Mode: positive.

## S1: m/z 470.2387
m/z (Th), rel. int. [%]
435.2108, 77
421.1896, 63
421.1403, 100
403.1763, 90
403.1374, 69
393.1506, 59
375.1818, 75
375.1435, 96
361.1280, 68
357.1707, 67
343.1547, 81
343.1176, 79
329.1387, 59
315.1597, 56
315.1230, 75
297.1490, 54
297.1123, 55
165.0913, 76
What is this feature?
C23H36NO9+; most likely C23H32O9 as [M+NH4]+. No structure assigned. Retention 7.4 min.

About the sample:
Source given for the study: Ocean Environmental Samples
MS platform: Q Exactive
This injection: method: Q Exactive LC-MS
Study: 220420 PlumesBlooms EnvMetabOrbi
Keywords: Ocean
Repository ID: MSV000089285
